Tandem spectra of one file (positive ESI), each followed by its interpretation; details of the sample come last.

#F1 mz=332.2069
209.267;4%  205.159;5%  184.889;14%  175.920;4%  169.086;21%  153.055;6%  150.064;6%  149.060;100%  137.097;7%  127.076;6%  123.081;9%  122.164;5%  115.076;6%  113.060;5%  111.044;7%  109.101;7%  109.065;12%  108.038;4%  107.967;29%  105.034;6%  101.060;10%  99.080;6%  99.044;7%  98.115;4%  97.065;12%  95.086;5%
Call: Ion C16H30NO6+, likely [M+NH4]+ of C16H26O6; structure open. This scan alone may not settle the call. (p = 0.78). RT = 7.7 min.
Peaks:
95.086 C7H11+
97.065 C6H9O+
99.044 C5H7O2+
99.080 C6H11O+
101.060 C5H9O2+
105.034 C7H5O+
109.065 C7H9O+
109.101 C8H13+
111.044 C6H7O2+
113.060 C6H9O2+
115.076 C6H11O2+
127.076 C7H11O2+
137.097 C9H13O+ loss of C7H17NO5
149.060 C9H9O2+ loss of C7H21NO4
153.055 C8H9O3+ loss of C8H21NO3
169.086 C9H13O3+ loss of C7H17NO3
205.159 C14H21O+ loss of C2H9NO5

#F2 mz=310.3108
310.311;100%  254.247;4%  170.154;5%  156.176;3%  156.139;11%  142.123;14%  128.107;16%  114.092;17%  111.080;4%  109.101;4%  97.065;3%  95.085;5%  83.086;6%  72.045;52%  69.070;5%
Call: Likely the lipid FA 18:1 amide of dimethylamine (C20H39NO, [M+H]+). (p = 0.75). RT = 7.7 min.
Peaks:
69.070 C5H9+
72.045 C3H6NO+
83.086 C6H11+
95.085 C7H11+
97.065 C6H9O+
109.101 C8H13+
111.080 C7H11O+ loss of C13H29N
114.092 C6H12NO+ loss of C14H28
128.107 C7H14NO+ loss of C13H26
142.123 C8H16NO+ loss of C12H24
156.139 C9H18NO+ loss of C11H22
156.176 C10H22N+ loss of C10H18O
170.154 C10H20NO+ loss of C10H20
310.311 precursor

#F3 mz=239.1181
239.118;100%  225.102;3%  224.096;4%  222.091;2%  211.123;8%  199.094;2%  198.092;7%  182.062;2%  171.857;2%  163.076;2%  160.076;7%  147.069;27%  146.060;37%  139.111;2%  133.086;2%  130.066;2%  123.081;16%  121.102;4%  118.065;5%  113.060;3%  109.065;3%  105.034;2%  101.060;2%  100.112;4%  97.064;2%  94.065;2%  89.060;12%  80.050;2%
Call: Ion C15H15N2O+, likely [M+H]+ of C15H14N2O; structure open. This scan alone may not settle the call. (p = 0.86). RT = 7.9 min.
Peaks:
80.050 C5H6N+ loss of C10H9NO
94.065 C6H8N+ loss of C9H7NO
97.064 C6H9O+ loss of C9H6N2
105.034 C7H5O+ loss of C8H10N2
109.065 C7H9O+ loss of C8H6N2
118.065 C8H8N+ loss of C7H7NO
130.066 C9H8N+ loss of C6H7NO
146.060 C9H8NO+ loss of C6H7N
147.069 C9H9NO+•
160.076 C10H10NO+ loss of C5H5N
198.092 C13H12NO+ loss of C2H3N
211.123 C14H15N2+ loss of CO
222.091 C15H12NO+ loss of NH3
224.096 C14H12N2O+•
225.102 C14H13N2O+ loss of CH2
239.118 precursor
Ranked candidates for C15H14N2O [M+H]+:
1-methyl-3-(pyridin-4-ylmethyl)-3H-indol-2-one, CN1C(=O)C(Cc2ccncc2)c2ccccc21: 0.09
1-methyl-3-(pyridin-3-ylmethyl)-3H-indol-2-one, CN1C(=O)C(Cc2cccnc2)c2ccccc21: 0.03
other: 0.88

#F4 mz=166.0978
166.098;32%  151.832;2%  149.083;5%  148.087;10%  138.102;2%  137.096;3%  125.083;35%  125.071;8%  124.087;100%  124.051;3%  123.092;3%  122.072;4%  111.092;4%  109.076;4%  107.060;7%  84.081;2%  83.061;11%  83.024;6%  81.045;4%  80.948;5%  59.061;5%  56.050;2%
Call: Ion C8H12N3O+, likely [M+H]+ of C8H11N3O; structure open. (p = 0.87). RT = 8.0 min.
Peaks:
59.061 C2H7N2+ loss of C6H5NO
83.024 C3H3N2O+ loss of C5H9N
83.061 C4H7N2+ loss of C4H5NO
107.060 C6H7N2+ loss of C2H5NO
111.092 C6H11N2+ loss of C2HNO
122.072 C6H8N3+ loss of C2H4O
124.087 C6H10N3+ loss of C2H2O
125.071 C6H9N2O+ loss of C2H3N
148.087 C8H10N3+ loss of H2O
166.098 precursor
Ranked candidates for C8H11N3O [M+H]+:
N-(2,5-dimethylpyrimidin-4-yl)acetamide, CC(=O)Nc1nc(C)ncc1C (in silico): 0.09
CC(=O)Nc1cnc(C)nc1C (in silico): 0.04
CC(=O)Nc1nc(C)cnc1C (in silico): 0.04
other: 0.83

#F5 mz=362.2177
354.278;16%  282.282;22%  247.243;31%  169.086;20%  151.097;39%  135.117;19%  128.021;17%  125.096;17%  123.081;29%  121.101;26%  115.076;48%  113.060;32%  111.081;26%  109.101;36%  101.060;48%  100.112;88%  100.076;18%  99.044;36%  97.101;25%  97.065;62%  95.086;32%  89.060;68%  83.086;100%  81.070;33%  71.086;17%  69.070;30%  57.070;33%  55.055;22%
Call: Best ion formula, uncertain: C17H32NO7+. (p = 0.65). RT = 8.0 min.
Peaks:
55.055 C4H7+
57.070 C4H9+
69.070 C5H9+
71.086 C5H11+
81.070 C6H9+
83.086 C6H11+
89.060 C4H9O2+
95.086 C7H11+
97.065 C6H9O+
97.101 C7H13+
99.044 C5H7O2+
101.060 C5H9O2+
109.101 C8H13+
111.081 C7H11O+
113.060 C6H9O2+
115.076 C6H11O2+
121.101 C9H13+
125.096 C8H13O+
135.117 C10H15+
151.097 C6H15O4+
169.086 C9H13O3+ loss of C8H19NO4

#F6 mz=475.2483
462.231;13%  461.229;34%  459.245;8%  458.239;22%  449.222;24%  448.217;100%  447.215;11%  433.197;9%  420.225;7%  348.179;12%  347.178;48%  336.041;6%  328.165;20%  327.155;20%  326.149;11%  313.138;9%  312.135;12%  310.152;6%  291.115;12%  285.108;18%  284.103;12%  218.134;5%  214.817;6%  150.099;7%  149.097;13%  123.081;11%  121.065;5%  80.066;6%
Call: Low-mass fragments fit 149.097 C10H13O+, 121.065 C8H9O+. RT = 8.1 min

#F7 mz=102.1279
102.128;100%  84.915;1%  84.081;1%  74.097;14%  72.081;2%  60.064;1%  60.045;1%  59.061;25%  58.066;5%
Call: Ion formula C6H16N+; adduct and structure open. RT = 8.2 min

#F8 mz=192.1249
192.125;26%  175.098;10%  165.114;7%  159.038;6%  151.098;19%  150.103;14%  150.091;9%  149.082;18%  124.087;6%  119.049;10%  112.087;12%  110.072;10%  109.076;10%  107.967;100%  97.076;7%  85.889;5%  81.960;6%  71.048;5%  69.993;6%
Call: Ion formula C9H14N5+; adduct and structure open. RT = 8.2 min

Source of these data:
Sample origin: Homo sapiens
Mass spectrometer: Q Exactive
Material: tooth crown (enamel and dentin)
Method: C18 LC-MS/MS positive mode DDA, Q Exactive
Treatment: peroxymonosulfate bleaching
Dataset: phase 3 300 human teeth samples
Repository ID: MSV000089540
